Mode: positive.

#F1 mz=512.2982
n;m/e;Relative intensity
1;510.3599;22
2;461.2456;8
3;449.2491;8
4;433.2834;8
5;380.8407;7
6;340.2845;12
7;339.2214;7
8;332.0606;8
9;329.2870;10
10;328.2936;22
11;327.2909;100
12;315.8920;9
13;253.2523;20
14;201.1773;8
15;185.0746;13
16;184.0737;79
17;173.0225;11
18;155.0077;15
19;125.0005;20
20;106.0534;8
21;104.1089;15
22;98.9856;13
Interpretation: Probably LPS 17:0, C23H46NO9P, as [M+H]+. Estimated probability 0.85. Eluted at 7.1 min.
Assigned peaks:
125.0005 C2H6O4P+
253.2523 C17H33O+
327.2909 C20H39O3+
340.2845 C20H38NO3+

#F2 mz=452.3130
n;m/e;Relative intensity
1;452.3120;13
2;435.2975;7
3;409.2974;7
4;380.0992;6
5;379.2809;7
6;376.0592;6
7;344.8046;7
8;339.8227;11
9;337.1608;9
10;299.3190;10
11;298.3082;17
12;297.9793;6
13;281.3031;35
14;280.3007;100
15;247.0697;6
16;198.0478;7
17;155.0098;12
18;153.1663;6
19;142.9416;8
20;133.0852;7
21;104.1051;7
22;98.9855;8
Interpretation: A weak lead: LPE O-17:1, C22H46NO6P, [M+H]+. A better scan would help confirm this. Estimated probability 0.51. Eluted at 7.3 min.
Assigned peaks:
155.0098 C3H8O5P+
280.3007 C19H38N+
298.3082 C19H40NO+
452.3120 precursor

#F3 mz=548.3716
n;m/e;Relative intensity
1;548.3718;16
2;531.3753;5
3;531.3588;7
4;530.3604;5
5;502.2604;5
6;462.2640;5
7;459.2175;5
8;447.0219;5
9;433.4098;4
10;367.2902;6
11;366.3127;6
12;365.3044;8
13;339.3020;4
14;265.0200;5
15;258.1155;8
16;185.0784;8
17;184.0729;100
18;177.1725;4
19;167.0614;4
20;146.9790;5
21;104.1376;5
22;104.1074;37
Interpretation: A weak lead: LPC 20:2, C28H54NO7P, [M+H]+. Estimated probability 0.66. Eluted at 7.3 min.
Assigned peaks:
104.1074 C5H14NO+
339.3020 C25H39+
365.3044 C23H41O3+
462.2640 C22H41NO7P+ (loss of C6H14)
530.3604 C28H53NO6P+ (loss of H2O)
548.3718 precursor

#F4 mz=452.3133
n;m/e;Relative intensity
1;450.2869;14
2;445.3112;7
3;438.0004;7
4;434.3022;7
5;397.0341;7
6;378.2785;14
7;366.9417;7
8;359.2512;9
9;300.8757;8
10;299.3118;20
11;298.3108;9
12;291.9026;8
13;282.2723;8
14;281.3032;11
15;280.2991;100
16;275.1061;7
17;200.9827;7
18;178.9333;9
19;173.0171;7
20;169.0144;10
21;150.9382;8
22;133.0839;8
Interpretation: A weak lead: LPE O-17:1, C22H46NO6P, [M+H]+. A better scan would help confirm this. Estimated probability 0.52. Eluted at 7.3 min.
Assigned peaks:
280.2991 C19H38N+
298.3108 C19H40NO+
378.2785 C19H41NO4P+ (loss of C3H6O2)
434.3022 C22H45NO5P+ (loss of H2O)

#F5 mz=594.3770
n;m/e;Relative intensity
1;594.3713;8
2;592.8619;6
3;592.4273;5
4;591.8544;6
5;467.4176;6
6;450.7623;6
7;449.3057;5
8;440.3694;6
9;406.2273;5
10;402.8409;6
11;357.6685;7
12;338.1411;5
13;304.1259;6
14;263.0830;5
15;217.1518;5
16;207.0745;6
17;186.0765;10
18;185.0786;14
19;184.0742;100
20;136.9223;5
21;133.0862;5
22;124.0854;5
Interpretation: Ion C29H57NO9P+, likely [M+H]+ of C29H56NO9P; structure open. A better scan would help confirm this. Estimated probability 0.71. Eluted at 7.3 min.
Assigned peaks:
133.0862 C6H13O3+
440.3694 C26H50NO4+
594.3713 precursor

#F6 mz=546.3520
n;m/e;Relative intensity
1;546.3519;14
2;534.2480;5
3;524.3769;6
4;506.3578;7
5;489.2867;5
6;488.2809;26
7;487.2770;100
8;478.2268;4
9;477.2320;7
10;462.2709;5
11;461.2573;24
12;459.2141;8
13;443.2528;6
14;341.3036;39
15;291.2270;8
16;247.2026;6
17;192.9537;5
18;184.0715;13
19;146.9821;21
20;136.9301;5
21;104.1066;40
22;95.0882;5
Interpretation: A weak lead: LPC 18:0, C26H54NO7P, [M+Na]+. Estimated probability 0.68. Eluted at 7.6 min.
Assigned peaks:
104.1066 C5H14NO+
146.9821 C2H5NaO4P+
247.2026 C15H28NaO+
291.2270 C17H32NaO2+
341.3036 C21H41O3+
443.2528 C21H41NaO6P+
487.2770 C23H45NaO7P+ (loss of C3H9N)
546.3519 precursor

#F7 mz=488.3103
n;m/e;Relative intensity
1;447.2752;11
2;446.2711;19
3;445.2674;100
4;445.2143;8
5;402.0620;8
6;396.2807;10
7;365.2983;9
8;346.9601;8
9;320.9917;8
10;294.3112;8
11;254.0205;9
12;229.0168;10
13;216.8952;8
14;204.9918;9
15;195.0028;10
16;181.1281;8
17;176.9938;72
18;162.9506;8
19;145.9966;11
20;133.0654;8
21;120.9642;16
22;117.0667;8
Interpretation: A weak lead: LPE O-18:1, C23H48NO6P, [M+Na]+. Eluted at 7.8 min.

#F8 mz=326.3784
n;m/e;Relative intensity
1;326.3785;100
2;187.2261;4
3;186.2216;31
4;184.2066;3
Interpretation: Likely Didecyl-dimethylammonium, CCCCCCCCCC[N+](C)(C)CCCCCCCCCC or a close isomer (C22H48N, [M]+). Estimated probability 0.75. Eluted at 8.2 min.
Chance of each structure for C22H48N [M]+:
Didecyl-dimethylammonium, CCCCCCCCCC[N+](C)(C)CCCCCCCCCC, p=0.75
other, p=0.25
Assigned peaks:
184.2066 C12H26N+
186.2216 C12H28N+
326.3785 precursor

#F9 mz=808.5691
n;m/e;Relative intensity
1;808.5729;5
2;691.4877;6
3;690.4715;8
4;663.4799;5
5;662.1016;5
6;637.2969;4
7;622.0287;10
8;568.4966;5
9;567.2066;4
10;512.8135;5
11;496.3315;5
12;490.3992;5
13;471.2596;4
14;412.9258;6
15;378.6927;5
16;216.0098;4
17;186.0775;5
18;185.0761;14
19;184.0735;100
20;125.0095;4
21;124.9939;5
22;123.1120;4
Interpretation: [M+H]+ of C42H82NO11P; a weak lead is CCCCCCCCCCCCCCCC(=O)OCC(COP(=O)([O-])OCC[N+](C)(C)C)OC(=O)CCCCCCCC1OOC(CCCCCCCC)O1 or something close to it. Estimated probability 0.67. Eluted at 8.2 min.
Chance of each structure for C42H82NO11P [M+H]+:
CCCCCCCCCCCCCCCC(=O)OCC(COP(=O)([O-])OCC[N+](C)(C)C)OC(=O)CCCCCCCC1OOC(CCCCCCCC)O1, p=0.67
other, p=0.33
Assigned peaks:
490.3992 C27H57NO4P+
663.4799 C39H67O8+
691.4877 C37H72O9P+
808.5729 precursor

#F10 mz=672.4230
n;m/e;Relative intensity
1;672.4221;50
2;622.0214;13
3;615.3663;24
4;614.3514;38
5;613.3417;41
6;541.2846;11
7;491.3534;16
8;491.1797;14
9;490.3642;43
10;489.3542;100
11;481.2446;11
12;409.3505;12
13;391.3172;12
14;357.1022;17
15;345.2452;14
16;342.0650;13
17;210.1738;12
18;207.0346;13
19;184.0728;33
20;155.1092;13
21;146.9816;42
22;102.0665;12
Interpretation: Probably PC 25:1;O, C33H64NO9P, as [M+Na]+. Estimated probability 0.78. Eluted at 8.2 min.
Assigned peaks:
146.9816 C2H5NaO4P+
541.2846 C26H47NaO8P+
613.3417 C30H55NaO9P+ (loss of C3H9N)
672.4221 precursor

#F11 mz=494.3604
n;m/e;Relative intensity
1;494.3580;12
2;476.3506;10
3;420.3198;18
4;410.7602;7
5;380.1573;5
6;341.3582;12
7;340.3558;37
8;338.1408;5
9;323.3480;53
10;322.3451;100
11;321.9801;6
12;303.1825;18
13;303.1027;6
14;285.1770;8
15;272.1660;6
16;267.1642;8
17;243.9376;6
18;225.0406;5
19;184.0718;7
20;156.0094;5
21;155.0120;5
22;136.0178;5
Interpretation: Probably LPE O-20:1, C25H52NO6P, as [M+H]+. Estimated probability 0.76. Eluted at 8.7 min.
Assigned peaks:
322.3451 C22H44N+
340.3558 C22H46NO+
420.3198 C22H47NO4P+ (loss of C3H6O2)
476.3506 C25H51NO5P+ (loss of H2O)
494.3580 precursor

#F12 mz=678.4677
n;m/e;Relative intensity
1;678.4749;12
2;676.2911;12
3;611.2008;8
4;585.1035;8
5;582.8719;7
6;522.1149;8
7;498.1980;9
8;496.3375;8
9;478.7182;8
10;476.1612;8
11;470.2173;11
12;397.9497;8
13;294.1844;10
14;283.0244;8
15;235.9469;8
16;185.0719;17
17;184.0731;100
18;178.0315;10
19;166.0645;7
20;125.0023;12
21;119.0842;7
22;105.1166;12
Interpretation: Tentative composition C35H69NO9P+. Estimated probability 0.52. Eluted at 8.8 min.
Assigned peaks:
119.0842 C9H11+
166.0645 C12H8N+
496.3375 C24H51NO7P+
678.4749 precursor

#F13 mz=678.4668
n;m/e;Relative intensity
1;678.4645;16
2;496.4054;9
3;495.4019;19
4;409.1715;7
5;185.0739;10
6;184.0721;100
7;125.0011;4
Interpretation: Tentative composition C35H69NO9P+. Estimated probability 0.52. Eluted at 9.1 min.
Assigned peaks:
495.4019 C30H55O5+
678.4645 precursor

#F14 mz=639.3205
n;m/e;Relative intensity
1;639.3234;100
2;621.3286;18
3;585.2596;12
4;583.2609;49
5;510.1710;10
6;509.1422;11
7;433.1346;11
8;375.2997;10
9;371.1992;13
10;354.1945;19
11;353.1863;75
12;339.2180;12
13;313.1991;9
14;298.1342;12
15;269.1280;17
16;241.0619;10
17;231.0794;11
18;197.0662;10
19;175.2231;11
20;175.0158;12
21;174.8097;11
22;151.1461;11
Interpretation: Neutral losses: C4H8 to 583.2609. Eluted at 9.8 min.

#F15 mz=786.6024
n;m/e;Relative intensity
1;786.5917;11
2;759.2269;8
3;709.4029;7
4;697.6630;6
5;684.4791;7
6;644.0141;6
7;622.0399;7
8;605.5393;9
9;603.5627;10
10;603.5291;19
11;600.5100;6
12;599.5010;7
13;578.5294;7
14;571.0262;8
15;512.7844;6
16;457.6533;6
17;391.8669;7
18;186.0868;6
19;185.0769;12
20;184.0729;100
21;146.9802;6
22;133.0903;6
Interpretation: Tentative composition C44H85NO8P+. Estimated probability 0.77. Eluted at 9.9 min.
Assigned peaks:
186.0868 C5H17NO4P+
578.5294 C33H73NO4P+
600.5100 C35H71NO4P+
786.5917 precursor

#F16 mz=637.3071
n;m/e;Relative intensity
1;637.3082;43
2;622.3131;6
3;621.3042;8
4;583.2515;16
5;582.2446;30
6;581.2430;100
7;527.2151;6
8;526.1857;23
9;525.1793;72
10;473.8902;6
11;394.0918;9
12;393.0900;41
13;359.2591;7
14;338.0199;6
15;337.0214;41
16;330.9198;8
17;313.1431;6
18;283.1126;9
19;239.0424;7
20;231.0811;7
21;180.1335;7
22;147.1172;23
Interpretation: Neutral losses: C4H8 to 581.2430. Fragments with one fitting formula: 147.1172 C11H15+. Eluted at 10.2 min.

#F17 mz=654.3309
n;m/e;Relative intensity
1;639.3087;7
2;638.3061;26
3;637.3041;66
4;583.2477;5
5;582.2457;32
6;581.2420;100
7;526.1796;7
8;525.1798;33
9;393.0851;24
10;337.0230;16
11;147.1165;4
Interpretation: Tentative composition C33H54NO8P2+. The call may need more than this one scan. Estimated probability 0.60. Eluted at 10.3 min.
Chance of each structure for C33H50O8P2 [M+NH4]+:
CC(C)(C)c1ccc(OP2(=O)OCC3(CO2)COP(=O)(Oc2ccc(C(C)(C)C)cc2C(C)(C)C)OC3)c(C(C)(C)C)c1, p=0.30
other, p=0.70
Assigned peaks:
147.1165 C11H15+
393.0851 C15H23O8P2+
525.1798 C25H35O8P2+
581.2420 C29H43O8P2+ (loss of C4H11N)
637.3041 C33H51O8P2+ (loss of NH3)

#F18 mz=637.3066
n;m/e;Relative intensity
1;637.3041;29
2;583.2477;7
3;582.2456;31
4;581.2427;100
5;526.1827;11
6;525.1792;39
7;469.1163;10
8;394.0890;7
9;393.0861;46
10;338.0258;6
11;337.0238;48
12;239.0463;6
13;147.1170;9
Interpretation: Tentative composition C33H51O8P2+. Estimated probability 0.58. Eluted at 10.3 min.
Chance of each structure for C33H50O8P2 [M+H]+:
CC(C)(C)c1ccc(OP2(=O)OCC3(CO2)COP(=O)(Oc2ccc(C(C)(C)C)cc2C(C)(C)C)OC3)c(C(C)(C)C)c1, p=0.29
other, p=0.71
Assigned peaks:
147.1170 C11H15+
239.0463 C11H12O4P+
393.0861 C15H23O8P2+
469.1163 C21H27O8P2+
525.1792 C25H35O8P2+
581.2427 C29H43O8P2+ (loss of C4H8)
637.3041 precursor

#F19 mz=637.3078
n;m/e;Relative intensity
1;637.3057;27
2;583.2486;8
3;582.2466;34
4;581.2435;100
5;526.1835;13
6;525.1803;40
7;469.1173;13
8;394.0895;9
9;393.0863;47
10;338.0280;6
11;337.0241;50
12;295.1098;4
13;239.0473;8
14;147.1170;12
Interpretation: Tentative composition C33H51O8P2+. Estimated probability 0.58. Eluted at 10.3 min.
Chance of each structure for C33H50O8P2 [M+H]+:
CC(C)(C)c1ccc(OP2(=O)OCC3(CO2)COP(=O)(Oc2ccc(C(C)(C)C)cc2C(C)(C)C)OC3)c(C(C)(C)C)c1, p=0.29
other, p=0.71
Assigned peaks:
147.1170 C11H15+
393.0863 C15H23O8P2+
469.1173 C21H27O8P2+
525.1803 C25H35O8P2+
581.2435 C29H43O8P2+ (loss of C4H8)
637.3057 precursor

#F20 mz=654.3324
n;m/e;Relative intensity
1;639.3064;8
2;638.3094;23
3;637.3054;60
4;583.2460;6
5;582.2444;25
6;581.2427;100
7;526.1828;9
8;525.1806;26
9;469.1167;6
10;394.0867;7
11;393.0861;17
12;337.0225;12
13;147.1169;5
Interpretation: Neutral losses: NH3 to 637.3054. Fragments with one fitting formula: 147.1169 C11H15+. Eluted at 10.3 min.

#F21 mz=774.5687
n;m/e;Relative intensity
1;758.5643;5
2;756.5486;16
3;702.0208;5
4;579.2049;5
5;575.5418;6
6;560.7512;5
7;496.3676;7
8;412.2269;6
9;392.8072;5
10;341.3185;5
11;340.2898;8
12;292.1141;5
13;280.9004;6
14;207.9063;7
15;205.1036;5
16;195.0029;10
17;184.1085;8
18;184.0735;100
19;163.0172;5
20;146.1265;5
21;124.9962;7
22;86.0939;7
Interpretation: Tentative composition C42H81NO9P+. A better scan would help confirm this. Estimated probability 0.71. Eluted at 10.6 min.
Assigned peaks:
184.1085 C6H19NO3P+
292.1141 C8H23NO8P+
341.3185 C25H41+
756.5486 C42H79NO8P+ (loss of H2O)

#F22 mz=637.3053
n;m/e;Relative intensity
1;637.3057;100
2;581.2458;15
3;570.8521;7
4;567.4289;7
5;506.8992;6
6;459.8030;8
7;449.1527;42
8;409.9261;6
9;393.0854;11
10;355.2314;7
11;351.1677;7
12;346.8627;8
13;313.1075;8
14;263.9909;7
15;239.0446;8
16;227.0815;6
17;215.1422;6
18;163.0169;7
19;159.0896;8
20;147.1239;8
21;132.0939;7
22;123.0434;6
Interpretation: Neutral losses: C4H8 to 581.2458. Fragments with one fitting formula: 147.1239 C5H15N4O+. Eluted at 11.2 min.

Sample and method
Sample origin: Homo sapiens
Instrument: maXis
Material: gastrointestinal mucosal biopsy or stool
Method: organic extract, maXis
Study: Human dataset
Keywords: Human, Gastrointestinal tract
